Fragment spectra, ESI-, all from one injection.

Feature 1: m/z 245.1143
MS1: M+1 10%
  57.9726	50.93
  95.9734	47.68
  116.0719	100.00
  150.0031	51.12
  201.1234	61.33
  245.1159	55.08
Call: Ion formula probably C10H17N2O5-. RT 11.3 min. CE 77.

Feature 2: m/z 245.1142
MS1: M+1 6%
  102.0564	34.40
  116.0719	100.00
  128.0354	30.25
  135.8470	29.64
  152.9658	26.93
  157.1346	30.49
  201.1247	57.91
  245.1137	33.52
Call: Likely Val-Glu, CC(C)C(N)C(=O)NC(CCC(=O)O)C(=O)O or a close isomer (C10H18N2O5, [M-H]-). Likely class: Carboxylic acids and derivatives. RT 11.3 min. CE 77.
Chance of each structure for C10H18N2O5 [M-H]-: 76% Val-Glu, CC(C)C(N)C(=O)NC(CCC(=O)O)C(=O)O; 24% none of these

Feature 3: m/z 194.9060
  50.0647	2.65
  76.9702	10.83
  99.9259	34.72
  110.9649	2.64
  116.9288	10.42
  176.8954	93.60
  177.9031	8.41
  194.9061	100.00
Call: Reads as inorganic or metal-containing ion. RT 11.4 min. CE 77.

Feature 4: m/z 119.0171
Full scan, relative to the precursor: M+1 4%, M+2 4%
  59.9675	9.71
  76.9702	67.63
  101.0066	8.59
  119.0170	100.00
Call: Ion formula probably C4H7O2S-. Likely class: Sulfonyls. RT 11.4 min. CE 77.

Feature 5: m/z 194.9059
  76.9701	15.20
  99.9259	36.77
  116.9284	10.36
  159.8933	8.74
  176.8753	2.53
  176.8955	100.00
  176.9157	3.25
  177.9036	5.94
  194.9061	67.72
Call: Reads as inorganic or metal-containing ion. RT 11.3 min. CE 77.

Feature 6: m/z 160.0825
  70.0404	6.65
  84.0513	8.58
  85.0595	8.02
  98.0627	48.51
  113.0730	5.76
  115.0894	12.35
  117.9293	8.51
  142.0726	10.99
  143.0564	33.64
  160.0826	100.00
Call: Losses from the precursor: NH3 to 143.0564, H2O to 142.0726. RT 11.4 min. CE 77.

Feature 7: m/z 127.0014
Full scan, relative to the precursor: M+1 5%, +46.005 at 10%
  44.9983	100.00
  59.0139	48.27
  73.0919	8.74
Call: Reads as salt cluster ion (C3H4O4Na-). This scan alone may not settle the call. RT 11.3 min. CE 77.

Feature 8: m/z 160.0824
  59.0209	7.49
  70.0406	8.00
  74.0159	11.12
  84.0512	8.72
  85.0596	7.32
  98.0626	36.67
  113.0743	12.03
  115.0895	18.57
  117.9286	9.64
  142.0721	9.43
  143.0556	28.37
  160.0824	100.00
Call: Losses from the precursor: NH3 to 143.0556, H2O to 142.0721. RT 11.3 min. CE 77.

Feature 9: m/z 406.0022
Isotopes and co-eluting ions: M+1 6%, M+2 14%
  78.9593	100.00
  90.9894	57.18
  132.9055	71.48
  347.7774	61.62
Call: Reads as inorganic or metal-containing ion. RT 11.3 min. CE 77.

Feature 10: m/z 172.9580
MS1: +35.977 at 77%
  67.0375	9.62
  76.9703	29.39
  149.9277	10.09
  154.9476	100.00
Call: Ion formula probably C2H5O5S2-. This scan alone may not settle the call. RT 11.4 min. CE 77.

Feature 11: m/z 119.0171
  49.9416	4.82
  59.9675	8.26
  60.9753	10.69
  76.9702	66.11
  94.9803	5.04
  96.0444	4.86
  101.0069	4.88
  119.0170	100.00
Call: Main product ions: 101.0069 C4H5OS-, 76.9702 CHO2S-, 60.9753 CHOS-. Ion formula probably C4H7O2S-. Likely class: Sulfonyls. RT 11.3 min. CE 77.

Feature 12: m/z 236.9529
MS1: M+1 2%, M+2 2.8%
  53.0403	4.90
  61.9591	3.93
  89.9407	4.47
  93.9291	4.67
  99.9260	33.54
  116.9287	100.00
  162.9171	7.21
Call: Reads as inorganic or metal-containing ion. This scan alone may not settle the call. RT 11.4 min. CE 77.

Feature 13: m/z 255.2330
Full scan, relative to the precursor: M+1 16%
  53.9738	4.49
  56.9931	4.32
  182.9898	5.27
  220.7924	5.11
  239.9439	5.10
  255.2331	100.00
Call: Ion formula probably C16H31O2-. RT 11.3 min. CE 77.

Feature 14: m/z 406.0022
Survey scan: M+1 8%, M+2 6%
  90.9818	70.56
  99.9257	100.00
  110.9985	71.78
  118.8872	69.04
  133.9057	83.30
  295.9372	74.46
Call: Reads as inorganic or metal-containing ion. RT 11.3 min. CE 77.

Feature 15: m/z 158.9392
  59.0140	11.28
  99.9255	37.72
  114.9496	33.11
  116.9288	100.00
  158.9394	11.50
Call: Reads as inorganic or metal-containing ion. The spectrum may be mixed. RT 11.4 min. CE 77.

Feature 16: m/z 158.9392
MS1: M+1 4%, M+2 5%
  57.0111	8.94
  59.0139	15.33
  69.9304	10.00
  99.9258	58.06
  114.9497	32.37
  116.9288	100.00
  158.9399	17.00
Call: Reads as inorganic or metal-containing ion. RT 11.3 min. CE 77.

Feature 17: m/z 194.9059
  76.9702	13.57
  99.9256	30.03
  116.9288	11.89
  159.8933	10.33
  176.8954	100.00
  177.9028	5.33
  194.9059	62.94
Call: Reads as inorganic or metal-containing ion. RT 11.3 min. CE 77.

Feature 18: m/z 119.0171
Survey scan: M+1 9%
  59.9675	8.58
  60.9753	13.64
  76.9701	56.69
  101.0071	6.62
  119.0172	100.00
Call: Fragments: 76.9701 CHO2S-, 60.9753 CHOS-. Ion formula probably C4H7O2S-. Likely class: Sulfonyls. RT 11.2 min. CE 77.

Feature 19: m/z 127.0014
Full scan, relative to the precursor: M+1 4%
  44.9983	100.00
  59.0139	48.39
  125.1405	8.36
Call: Reads as salt cluster ion (C3H4O4Na-). RT 11.4 min. CE 77.

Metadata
Source: Escherichia coli
Mass spectrometer: Thermo Orbitrap Exploris 240
Treatment: untreated growth control
Material: bacterial cell pellet
Strain: clinical isolate
Time: 4 h
Dataset: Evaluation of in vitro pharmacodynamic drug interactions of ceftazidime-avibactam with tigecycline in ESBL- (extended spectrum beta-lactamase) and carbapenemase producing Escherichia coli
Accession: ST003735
